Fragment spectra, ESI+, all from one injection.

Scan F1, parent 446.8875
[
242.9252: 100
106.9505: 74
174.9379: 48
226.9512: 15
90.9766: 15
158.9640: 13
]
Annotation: Reads as inorganic or metal-containing ion. Estimated probability 0.80. It comes off at 0.5 min.

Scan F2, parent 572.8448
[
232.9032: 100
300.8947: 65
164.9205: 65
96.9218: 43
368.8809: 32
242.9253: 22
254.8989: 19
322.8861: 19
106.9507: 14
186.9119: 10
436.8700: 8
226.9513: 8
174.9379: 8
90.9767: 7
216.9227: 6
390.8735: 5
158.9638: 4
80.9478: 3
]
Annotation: Reads as inorganic or metal-containing ion. Estimated probability 0.80. It comes off at 0.6 min.

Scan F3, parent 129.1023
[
129.1022: 100 "C6H13N2O+ precursor"
84.0443: 87 "C4H6NO+"
112.0995: 49
]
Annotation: C6H13N2O+; most likely C6H12N2O as [M+H]+. No structure assigned. Estimated probability 0.73. It comes off at 0.6 min.

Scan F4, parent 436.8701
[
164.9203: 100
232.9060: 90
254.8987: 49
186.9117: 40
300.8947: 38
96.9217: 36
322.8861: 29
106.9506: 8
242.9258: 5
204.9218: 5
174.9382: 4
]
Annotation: Reads as inorganic or metal-containing ion. Estimated probability 0.80. It comes off at 0.6 min.

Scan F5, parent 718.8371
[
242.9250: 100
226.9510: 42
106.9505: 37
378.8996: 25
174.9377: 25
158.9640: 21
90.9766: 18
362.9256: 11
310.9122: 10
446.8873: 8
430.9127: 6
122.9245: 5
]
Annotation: Reads as salt cluster ion (C10H10O20Na10K+). Estimated probability 0.83. It comes off at 0.6 min.

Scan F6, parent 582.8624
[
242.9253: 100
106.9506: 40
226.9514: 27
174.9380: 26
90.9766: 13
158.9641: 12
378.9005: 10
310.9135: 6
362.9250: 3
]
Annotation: Reads as inorganic or metal-containing ion. Estimated probability 0.80. It comes off at 0.5 min.

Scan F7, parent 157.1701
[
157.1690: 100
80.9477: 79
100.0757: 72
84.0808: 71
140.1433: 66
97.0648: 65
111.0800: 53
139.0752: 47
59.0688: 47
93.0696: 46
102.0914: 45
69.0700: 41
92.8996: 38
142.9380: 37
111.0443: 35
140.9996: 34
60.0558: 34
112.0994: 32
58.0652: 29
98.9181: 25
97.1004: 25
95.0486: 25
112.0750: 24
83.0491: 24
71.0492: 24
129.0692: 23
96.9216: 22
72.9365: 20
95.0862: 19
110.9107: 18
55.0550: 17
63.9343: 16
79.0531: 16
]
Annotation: The ion is C9H21N2+. This scan alone may not settle the call. It comes off at 0.6 min.

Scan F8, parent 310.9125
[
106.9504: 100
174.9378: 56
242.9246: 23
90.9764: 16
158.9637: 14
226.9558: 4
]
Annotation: Reads as inorganic or metal-containing ion. Estimated probability 0.80. It comes off at 0.5 min.

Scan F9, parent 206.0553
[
146.9816: 100 "C2H5NaO4P+"
206.0550: 47 "C5H14NNaO4P+ precursor"
80.9478: 14
86.0963: 13 "C5H12N+"
]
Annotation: [M+Na]+ of C5H14NO4P, probably Phosphocholine, C[N+](C)(C)CCOP(=O)([O-])O. Likely class: Organic phosphoric acids and derivatives. Estimated probability 0.73. It comes off at 0.6 min.
Possible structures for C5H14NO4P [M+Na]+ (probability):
Phosphocholine, C[N+](C)(C)CCOP(=O)([O-])O, p=0.73
other, p=0.27

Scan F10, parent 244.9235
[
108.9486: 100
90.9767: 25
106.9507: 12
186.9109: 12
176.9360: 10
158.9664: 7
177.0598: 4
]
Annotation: Reads as inorganic or metal-containing ion. Estimated probability 0.80. It comes off at 0.6 min.

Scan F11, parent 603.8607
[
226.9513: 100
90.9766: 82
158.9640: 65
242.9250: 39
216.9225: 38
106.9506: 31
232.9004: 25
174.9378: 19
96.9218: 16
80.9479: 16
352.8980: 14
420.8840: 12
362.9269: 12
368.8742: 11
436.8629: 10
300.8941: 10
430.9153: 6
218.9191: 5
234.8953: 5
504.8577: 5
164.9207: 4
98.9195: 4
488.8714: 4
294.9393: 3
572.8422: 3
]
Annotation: Reads as inorganic or metal-containing ion. Estimated probability 0.80. It comes off at 0.6 min.

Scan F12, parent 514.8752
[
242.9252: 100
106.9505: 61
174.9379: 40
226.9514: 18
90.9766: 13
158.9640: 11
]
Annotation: Reads as inorganic or metal-containing ion. Estimated probability 0.80. It comes off at 0.5 min.

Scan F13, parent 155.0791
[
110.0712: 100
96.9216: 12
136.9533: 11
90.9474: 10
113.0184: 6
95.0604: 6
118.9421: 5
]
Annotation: Tentative composition C5H12N2NaO2+. It comes off at 0.6 min.

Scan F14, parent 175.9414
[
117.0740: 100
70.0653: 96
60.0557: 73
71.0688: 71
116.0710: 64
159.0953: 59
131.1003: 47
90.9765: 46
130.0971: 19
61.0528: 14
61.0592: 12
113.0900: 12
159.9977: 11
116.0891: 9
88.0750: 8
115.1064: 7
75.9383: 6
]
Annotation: Not annotated. It comes off at 0.6 min.

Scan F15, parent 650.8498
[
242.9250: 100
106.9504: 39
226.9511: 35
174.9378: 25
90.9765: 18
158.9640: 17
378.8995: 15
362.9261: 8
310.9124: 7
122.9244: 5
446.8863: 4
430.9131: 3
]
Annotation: Reads as inorganic or metal-containing ion. Estimated probability 0.80. It comes off at 0.6 min.

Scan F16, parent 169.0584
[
72.0807: 100 "C4H10N+"
152.0316: 53 "C5H7NNaO3+"
151.0479: 41 "C5H8N2NaO2+"
169.0571: 9 "C5H10N2NaO3+ precursor"
]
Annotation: Tentatively Glutamine, NC(=O)CCC(N)C(=O)O (C5H10N2O3, [M+Na]+). Likely class: Carboxylic acids and derivatives. Estimated probability 0.68. It comes off at 0.6 min.
Possible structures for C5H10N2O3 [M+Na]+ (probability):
Glutamine, NC(=O)CCC(N)C(=O)O, p=0.68
Isoglutamine, NC(=O)C(N)CCC(=O)O, p=0.04
other, p=0.28

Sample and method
Sample origin: Mus musculus
Instrument: Q Exactive HF
Study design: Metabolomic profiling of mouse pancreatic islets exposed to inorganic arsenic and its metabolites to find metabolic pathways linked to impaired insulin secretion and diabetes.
This injection: material: pancreatic islets
Title: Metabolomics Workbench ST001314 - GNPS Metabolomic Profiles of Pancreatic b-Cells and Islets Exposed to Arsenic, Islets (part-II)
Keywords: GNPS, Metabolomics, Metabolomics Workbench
